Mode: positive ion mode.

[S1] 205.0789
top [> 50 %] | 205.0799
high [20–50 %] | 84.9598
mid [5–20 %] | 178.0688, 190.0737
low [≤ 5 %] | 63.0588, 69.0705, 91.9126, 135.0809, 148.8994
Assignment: Precursor loses HCN to 178.0688. Retention 1.8 min.

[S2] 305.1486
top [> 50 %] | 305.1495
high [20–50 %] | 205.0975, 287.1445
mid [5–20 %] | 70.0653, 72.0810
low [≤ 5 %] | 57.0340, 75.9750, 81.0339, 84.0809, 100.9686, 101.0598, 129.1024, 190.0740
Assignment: Small ions: 129.1024 C6H13N2O+, 101.0598 C5H9O2+, 84.0809 C5H10N+, 81.0339 C5H5O+, 72.0810 C4H10N+, 70.0653 C4H8N+, 57.0340 C3H5O+. Commonly read as 70.0653 (proline immonium), though other structures fit. Retention 2.3 min.

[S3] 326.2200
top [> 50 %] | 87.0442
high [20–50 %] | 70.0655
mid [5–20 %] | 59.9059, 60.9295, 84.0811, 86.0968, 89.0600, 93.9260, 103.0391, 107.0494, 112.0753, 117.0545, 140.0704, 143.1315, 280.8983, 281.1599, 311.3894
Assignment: Small ions: 117.0545 C5H9O3+, 107.0494 C7H7O+, 103.0391 C4H7O3+, 89.0600 C4H9O2+, 87.0442 C4H7O2+, 86.0968 C5H12N+, 84.0811 C5H10N+, 70.0655 C4H8N+. Commonly read as 89.0600 (polyethylene glycol unit), 84.0811 (lysine or pipecolate immonium), 70.0655 (proline immonium), though other structures fit. Retention 2.4 min.

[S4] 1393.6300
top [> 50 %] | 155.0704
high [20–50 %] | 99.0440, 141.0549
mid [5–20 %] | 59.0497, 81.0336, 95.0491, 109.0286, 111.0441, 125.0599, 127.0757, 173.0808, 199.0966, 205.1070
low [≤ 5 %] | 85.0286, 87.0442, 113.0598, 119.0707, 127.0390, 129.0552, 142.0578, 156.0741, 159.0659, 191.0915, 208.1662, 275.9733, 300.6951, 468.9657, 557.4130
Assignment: Small ions: 155.0704 C8H11O3+, 141.0549 C7H9O3+, 127.0757 C7H11O2+, 125.0599 C7H9O2+, 111.0441 C6H7O2+, 109.0286 C6H5O2+, 99.0440 C5H7O2+, 95.0491 C6H7O+, 81.0336 C5H5O+, 59.0497 C3H7O+. Retention 5.1 min.

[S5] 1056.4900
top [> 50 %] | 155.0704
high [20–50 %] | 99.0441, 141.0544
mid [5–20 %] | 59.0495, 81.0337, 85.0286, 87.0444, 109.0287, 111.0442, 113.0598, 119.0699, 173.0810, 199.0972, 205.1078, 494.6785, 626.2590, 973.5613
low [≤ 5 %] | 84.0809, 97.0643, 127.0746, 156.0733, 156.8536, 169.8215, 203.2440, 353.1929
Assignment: Small ions: 173.0810 C8H13O4+, 155.0704 C8H11O3+, 141.0544 C7H9O3+, 119.0699 C5H11O3+, 113.0598 C6H9O2+, 111.0442 C6H7O2+, 109.0287 C6H5O2+, 99.0441 C5H7O2+, 87.0444 C4H7O2+, 85.0286 C4H5O2+, 81.0337 C5H5O+, 59.0495 C3H7O+. Retention 5.3 min.

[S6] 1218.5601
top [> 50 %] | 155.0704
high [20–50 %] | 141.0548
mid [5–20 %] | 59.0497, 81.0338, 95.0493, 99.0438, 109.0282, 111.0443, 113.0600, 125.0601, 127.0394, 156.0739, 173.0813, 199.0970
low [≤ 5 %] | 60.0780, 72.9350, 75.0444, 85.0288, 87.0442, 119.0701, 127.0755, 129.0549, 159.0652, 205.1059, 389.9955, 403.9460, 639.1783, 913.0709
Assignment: Small ions: 155.0704 C8H11O3+, 141.0548 C7H9O3+, 127.0394 C6H7O3+, 125.0601 C7H9O2+, 113.0600 C6H9O2+, 111.0443 C6H7O2+, 109.0282 C6H5O2+, 95.0493 C6H7O+, 81.0338 C5H5O+, 59.0497 C3H7O+. Retention 5.4 min.

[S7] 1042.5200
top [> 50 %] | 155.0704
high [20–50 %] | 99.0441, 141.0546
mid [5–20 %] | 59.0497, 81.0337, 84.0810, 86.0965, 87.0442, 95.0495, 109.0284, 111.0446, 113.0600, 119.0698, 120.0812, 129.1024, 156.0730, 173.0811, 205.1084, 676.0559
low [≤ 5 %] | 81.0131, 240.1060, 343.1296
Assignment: Small ions: 173.0811 C8H13O4+, 155.0704 C8H11O3+, 141.0546 C7H9O3+, 129.1024 C6H13N2O+, 120.0812 C8H10N+, 119.0698 C5H11O3+, 113.0600 C6H9O2+, 111.0446 C6H7O2+, 109.0284 C6H5O2+, 99.0441 C5H7O2+, 95.0495 C6H7O+, 87.0442 C4H7O2+, 86.0965 C5H12N+, 84.0810 C5H10N+, 81.0337 C5H5O+, 59.0497 C3H7O+. Retention 5.5 min.

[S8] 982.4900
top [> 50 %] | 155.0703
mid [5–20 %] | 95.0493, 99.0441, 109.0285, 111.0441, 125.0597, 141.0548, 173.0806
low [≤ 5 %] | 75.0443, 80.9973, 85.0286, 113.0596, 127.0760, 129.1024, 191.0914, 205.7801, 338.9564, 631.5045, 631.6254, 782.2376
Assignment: Small ions: 155.0703 C8H11O3+, 141.0548 C7H9O3+, 125.0597 C7H9O2+, 111.0441 C6H7O2+, 109.0285 C6H5O2+, 99.0441 C5H7O2+, 95.0493 C6H7O+. Retention 5.9 min.

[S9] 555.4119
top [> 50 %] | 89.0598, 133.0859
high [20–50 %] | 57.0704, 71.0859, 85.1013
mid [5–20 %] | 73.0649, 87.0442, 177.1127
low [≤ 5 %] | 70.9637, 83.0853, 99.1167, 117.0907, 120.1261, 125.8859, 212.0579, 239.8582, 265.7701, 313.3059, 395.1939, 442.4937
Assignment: [M+H]+ of C28H58O10; a weak lead is CCCCCCCCCCOCCOCCOCCOCCOCCOCCOCCOCCOCCO or something close to it. Class: Organooxygen compounds. Retention 6.1 min.
Peak assignments: 57.0704 C4H9+; 71.0859 C5H11+; 73.0649 C4H9O+; 85.1013 C6H13+; 87.0442 C4H7O2+; 89.0598 C4H9O2+; 99.1167 C7H15+; 117.0907 C6H13O2+; 133.0859 C6H13O3+; 177.1127 C8H17O4+
Possible structures for C28H58O10 [M+H]+ (probability): CCCCCCCCCCOCCOCCOCCOCCOCCOCCOCCOCCOCCO: 0.53; CC(C)CCCCCCCOCCOCCOCCOCCOCCOCCOCCOCCOCCO: 0.06; something else: 0.41

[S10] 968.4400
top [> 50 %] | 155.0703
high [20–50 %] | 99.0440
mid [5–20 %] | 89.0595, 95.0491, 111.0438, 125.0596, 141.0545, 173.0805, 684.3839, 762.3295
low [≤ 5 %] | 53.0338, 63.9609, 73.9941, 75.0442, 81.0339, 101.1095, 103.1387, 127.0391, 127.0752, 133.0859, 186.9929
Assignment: Small ions: 155.0703 C8H11O3+, 141.0545 C7H9O3+, 125.0596 C7H9O2+, 111.0438 C6H7O2+, 99.0440 C5H7O2+, 95.0491 C6H7O+, 89.0595 C4H9O2+. Retention 6.2 min.

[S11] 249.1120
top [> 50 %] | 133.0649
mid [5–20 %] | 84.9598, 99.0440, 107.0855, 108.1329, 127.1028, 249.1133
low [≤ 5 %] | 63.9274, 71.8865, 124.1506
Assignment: Ion C14H17O4+, likely [M+H]+ of C14H16O4; structure open. Retention 7.1 min.
Peak assignments: 99.0440 C5H7O2+; 107.0855 C8H11+; 133.0649 C9H9O+; 249.1133 C14H17O4+ (precursor)

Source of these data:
Organism or sample type: Homo sapiens
Instrument: Q Exactive
Study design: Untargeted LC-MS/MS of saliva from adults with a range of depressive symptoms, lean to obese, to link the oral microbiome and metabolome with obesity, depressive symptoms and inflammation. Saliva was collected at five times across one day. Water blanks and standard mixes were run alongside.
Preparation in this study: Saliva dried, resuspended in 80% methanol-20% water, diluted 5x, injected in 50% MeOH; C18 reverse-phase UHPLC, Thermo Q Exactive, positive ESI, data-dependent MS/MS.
Time: 12:00 h
Extract: 80% methanol
Material: saliva
Dataset: SEED - Saliva Dataset
Keywords: saliva, human, SEED
MassIVE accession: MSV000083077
